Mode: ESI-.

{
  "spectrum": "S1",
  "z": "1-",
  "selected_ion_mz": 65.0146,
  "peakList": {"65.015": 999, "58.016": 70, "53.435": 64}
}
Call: The ion is C3HN2-. A better scan would help confirm this. RT 9.7 min. Collision energy 77.

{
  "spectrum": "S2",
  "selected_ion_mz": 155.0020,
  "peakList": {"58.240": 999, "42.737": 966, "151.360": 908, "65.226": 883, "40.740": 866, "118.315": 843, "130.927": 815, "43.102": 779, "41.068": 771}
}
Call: Ion formula probably C3H7O5S-. A better scan would help confirm this. Much of the strong signal is not assigned to this ion. RT 9.7 min. Collision energy 77.

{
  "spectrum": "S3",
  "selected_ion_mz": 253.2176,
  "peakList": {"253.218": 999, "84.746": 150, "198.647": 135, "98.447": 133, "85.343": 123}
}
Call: Ion formula probably C16H29O2-. A better scan would help confirm this. RT 9.7 min. Collision energy 77.

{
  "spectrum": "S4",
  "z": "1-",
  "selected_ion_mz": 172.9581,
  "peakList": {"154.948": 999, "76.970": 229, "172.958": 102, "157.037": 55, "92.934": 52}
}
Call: Reads as inorganic or metal-containing ion. RT 9.7 min. Collision energy 77.

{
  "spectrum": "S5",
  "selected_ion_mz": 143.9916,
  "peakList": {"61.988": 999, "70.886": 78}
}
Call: Reads as salt cluster ion (C2H3NO5Na-). A better scan would help confirm this. RT 9.8 min. Collision energy 77.

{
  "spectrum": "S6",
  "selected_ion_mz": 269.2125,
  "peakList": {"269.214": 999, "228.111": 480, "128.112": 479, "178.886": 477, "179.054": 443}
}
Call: Ion formula probably C16H29O3-. Much of the strong signal is not assigned to this ion. RT 9.8 min. Collision energy 77.

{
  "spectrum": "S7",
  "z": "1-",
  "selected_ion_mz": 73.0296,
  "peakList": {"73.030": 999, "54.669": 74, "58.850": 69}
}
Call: Ion formula probably C3H5O2-. A better scan would help confirm this. RT 9.8 min. Collision energy 77.

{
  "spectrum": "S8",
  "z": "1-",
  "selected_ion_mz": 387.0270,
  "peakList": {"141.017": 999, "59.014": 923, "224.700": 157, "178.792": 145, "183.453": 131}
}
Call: Reads as salt cluster ion (C10H15O10Na4-). A better scan would help confirm this. RT 9.8 min. Collision energy 77.

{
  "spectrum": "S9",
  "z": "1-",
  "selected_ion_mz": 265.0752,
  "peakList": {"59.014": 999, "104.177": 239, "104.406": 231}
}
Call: Ion formula probably C10H17O6S-. A better scan would help confirm this. RT 9.8 min. Collision energy 77.
Fragment ions: 59.014 = C2H3O2-

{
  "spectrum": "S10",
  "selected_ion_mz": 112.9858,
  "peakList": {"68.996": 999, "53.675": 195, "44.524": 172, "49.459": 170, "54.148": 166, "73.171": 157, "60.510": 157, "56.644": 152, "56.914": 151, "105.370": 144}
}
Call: The ion is C2F3O2-. A better scan would help confirm this. Much of the strong signal is not assigned to this ion. RT 9.8 min. Collision energy 77.

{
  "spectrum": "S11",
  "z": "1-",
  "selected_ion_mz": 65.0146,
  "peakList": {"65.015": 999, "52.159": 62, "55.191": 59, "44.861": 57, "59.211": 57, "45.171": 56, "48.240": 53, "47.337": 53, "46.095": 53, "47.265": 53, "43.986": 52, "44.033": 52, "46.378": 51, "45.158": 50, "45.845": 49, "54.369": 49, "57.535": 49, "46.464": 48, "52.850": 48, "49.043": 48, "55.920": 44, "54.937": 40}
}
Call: Likely formula C3H2N2 ([M-H]-, ion C3HN2-). RT 9.8 min. Collision energy 77.

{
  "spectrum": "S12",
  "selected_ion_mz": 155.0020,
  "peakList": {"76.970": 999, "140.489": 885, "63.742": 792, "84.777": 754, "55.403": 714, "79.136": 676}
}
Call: Ion formula probably C3H7O5S-. A better scan would help confirm this. RT 9.8 min. Collision energy 77.

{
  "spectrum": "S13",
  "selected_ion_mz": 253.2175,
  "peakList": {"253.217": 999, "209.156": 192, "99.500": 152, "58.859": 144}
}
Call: The ion is C16H29O2-. A better scan would help confirm this. RT 9.8 min. Collision energy 77.

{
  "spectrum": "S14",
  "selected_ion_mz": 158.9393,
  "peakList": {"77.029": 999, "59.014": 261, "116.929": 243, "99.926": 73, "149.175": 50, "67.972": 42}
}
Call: Reads as inorganic or metal-containing ion. A better scan would help confirm this. The spectrum may be mixed. RT 9.8 min. Collision energy 77.

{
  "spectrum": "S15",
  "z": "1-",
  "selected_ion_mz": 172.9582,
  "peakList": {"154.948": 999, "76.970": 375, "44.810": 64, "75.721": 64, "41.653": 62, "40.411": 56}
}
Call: The ion is C2H5O5S2-. A better scan would help confirm this. RT 9.8 min. Collision energy 77.
Fragment ions: 154.948 = C2H3O4S2- | 76.970 = CHO2S-

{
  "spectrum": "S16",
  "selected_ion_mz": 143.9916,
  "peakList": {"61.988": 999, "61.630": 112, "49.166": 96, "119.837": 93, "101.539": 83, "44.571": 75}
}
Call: Reads as salt cluster ion (C2H3NO5Na-). A better scan would help confirm this. RT 9.8 min. Collision energy 77.

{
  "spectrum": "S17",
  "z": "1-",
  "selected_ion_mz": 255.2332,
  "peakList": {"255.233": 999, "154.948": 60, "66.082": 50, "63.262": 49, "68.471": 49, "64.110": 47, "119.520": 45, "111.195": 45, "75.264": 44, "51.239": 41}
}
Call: The ion is C16H31O2-. A better scan would help confirm this. RT 9.8 min. Collision energy 77.

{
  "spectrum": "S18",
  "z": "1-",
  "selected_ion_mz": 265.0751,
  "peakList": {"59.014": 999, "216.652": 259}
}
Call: Ion formula probably C10H17O6S-. A better scan would help confirm this. RT 9.8 min. Collision energy 77.
Fragment ions: 59.014 = C2H3O2-

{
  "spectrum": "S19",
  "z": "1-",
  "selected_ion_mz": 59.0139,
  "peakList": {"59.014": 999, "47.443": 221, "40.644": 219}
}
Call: The ion is C2H3O2-. A better scan would help confirm this. RT 9.8 min. Collision energy 77.

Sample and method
Species: Escherichia coli
Acquired on: Thermo Orbitrap Exploris 240
This injection: strain: clinical isolate; material: bacterial cell pellet; time: 2 h; treatment: untreated growth control
Title: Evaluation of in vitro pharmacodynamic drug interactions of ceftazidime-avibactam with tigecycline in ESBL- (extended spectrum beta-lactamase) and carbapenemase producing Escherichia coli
